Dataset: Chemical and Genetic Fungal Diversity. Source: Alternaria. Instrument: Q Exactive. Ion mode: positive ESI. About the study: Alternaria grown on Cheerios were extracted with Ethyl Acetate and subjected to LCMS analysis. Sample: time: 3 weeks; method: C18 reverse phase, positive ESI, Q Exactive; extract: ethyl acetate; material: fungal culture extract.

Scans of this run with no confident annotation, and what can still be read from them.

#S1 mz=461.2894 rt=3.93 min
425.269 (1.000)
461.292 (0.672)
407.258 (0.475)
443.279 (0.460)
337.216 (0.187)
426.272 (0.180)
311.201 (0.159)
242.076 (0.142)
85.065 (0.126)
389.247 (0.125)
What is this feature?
Ion C27H41O6+, likely [M+H]+ of C27H40O6; structure open.
Assigned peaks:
  85.065 C5H9O+
  311.201 C21H27O2+ loss of C6H14O4
  389.247 C27H33O2+ loss of H8O4
  407.258 C27H35O3+ loss of 3 H2O
  425.269 C27H37O4+ loss of 2 H2O
  443.279 C27H39O5+ loss of H2O
  461.292 C27H41O6+ precursor

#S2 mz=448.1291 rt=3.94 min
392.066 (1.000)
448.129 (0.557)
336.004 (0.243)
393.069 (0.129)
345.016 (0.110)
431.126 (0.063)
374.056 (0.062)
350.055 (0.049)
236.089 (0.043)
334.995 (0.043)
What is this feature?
Reads as metal adduct ion.

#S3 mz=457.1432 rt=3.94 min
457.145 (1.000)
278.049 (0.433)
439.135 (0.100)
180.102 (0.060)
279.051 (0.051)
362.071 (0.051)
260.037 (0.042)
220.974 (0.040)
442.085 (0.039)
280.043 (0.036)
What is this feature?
No annotation.

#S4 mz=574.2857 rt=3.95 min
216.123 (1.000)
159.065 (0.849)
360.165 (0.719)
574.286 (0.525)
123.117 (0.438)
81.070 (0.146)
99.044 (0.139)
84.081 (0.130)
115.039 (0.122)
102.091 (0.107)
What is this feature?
Best ion formula, uncertain: C27H44NO12+.
Assigned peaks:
  81.070 C6H9+
  84.081 C5H10N+
  99.044 C5H7O2+
  102.091 C5H12NO+
  115.039 C5H7O3+
  123.117 C9H15+
  159.065 C7H11O4+
  216.123 C10H18NO4+
  360.165 C16H26NO8+
  574.286 C27H44NO12+ precursor

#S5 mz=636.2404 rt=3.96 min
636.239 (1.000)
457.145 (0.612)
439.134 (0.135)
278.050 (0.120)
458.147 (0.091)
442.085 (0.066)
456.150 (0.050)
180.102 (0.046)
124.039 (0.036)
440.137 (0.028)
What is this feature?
Small ions: 124.039 C6H6NO2+. Formula candidates: C29H38N3O13+ (score 0.25, explains 100%).

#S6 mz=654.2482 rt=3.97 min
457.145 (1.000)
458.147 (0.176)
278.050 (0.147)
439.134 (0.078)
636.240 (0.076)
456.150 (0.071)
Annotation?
Unknown.

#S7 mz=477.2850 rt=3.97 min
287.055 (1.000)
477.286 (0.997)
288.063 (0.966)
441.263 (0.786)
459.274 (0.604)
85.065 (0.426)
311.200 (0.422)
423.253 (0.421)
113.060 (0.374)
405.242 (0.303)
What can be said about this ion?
The ion is C27H41O7+.
Assigned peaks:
  85.065 C5H9O+
  113.060 C6H9O2+
  311.200 C21H27O2+ loss of C6H14O5
  405.242 C27H33O3+ loss of H8O4
  423.253 C27H35O4+ loss of 3 H2O
  441.263 C27H37O5+ loss of 2 H2O
  459.274 C27H39O6+ loss of H2O
  477.286 C27H41O7+ precursor

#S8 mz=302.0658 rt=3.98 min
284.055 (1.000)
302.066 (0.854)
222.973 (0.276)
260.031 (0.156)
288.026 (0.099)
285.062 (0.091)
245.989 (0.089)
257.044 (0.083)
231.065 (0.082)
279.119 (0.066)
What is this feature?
Ion C15H12NO6+, likely [M+H]+ of C15H11NO6; structure open. This scan alone may not settle the call.
Assigned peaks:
  231.065 C13H11O4+ loss of C2HNO2
  257.044 C14H9O5+ loss of CH3NO
  260.031 C13H8O6+•
  284.055 C15H10NO5+ loss of H2O
  302.066 C15H12NO6+ precursor

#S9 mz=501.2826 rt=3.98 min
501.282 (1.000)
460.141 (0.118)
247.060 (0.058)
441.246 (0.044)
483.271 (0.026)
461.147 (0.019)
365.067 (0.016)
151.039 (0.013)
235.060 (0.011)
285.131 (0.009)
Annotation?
The ion is C27H42NaO7+. This scan alone may not settle the call.

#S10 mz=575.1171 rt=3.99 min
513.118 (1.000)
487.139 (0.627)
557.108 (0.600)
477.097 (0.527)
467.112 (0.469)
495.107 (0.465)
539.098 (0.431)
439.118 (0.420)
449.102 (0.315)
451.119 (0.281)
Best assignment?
Ion C30H23O12+, likely [M+H]+ of C30H22O12; structure open.
Assigned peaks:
  439.118 C27H19O6+ loss of C3H4O6
  449.102 C28H17O6+ loss of C2H6O6
  451.119 C28H19O6+ loss of C2H4O6
  467.112 C28H19O7+ loss of C2H4O5
  477.097 C29H17O7+ loss of CH6O5
  487.139 C28H23O8+ loss of C2O4
  495.107 C29H19O8+ loss of CH4O4
  513.118 C29H21O9+ loss of CH2O3
  539.098 C30H19O10+ loss of 2 H2O
  557.108 C30H21O11+ loss of H2O

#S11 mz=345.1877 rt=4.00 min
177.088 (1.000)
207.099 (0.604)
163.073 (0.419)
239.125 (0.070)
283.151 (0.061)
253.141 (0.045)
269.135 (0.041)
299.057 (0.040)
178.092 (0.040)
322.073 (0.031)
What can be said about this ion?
Best ion formula, uncertain: C13H25N6O5+. Another ion of the same compound would help confirm this.
Assigned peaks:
  163.073 C6H7N6+ loss of C7H18O5
  177.088 C7H9N6+ loss of C6H16O5
  239.125 C9H15N6O2+ loss of C4H10O3
  253.141 C10H17N6O2+ loss of C3H8O3
  269.135 C10H17N6O3+ loss of C3H8O2
  283.151 C11H19N6O3+ loss of C2H6O2

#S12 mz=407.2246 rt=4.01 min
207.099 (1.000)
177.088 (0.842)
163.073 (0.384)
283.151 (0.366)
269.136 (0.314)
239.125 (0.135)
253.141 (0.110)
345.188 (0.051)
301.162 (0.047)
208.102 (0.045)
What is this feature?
Ion C15H31N6O7+, likely [M+H]+ of C15H30N6O7; structure open.
Assigned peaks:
  163.073 C6H7N6+
  177.088 C7H9N6+
  207.099 C8H11N6O+
  301.162 C11H21N6O4+ loss of C4H10O3
  345.188 C13H25N6O5+ loss of C2H6O2
Candidates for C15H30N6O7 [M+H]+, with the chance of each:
  COCOCN(COC)c1nc(N(CO)COC)nc(N(COC)COC)n1 0.49
  not listed 0.51

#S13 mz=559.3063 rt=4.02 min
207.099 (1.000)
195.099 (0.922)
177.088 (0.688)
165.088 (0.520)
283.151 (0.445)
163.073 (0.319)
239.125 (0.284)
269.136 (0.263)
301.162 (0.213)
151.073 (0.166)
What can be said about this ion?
Unknown.

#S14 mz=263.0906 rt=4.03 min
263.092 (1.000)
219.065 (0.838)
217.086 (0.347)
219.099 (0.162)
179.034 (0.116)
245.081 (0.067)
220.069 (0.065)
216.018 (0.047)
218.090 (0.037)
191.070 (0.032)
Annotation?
Best ion formula, uncertain: C14H15O5+.
Assigned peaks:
  179.034 C9H7O4+ loss of C5H8O
  217.086 C13H13O3+ loss of CH2O2
  219.065 C12H11O4+ loss of C2H4O
  245.081 C14H13O4+ loss of H2O
  263.092 C14H15O5+ precursor

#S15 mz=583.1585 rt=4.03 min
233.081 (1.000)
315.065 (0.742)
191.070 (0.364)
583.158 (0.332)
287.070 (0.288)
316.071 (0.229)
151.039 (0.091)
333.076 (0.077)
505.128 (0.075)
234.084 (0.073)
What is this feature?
Formula candidates: C25H31N2O12S+ (score 0.29, explains 97%).
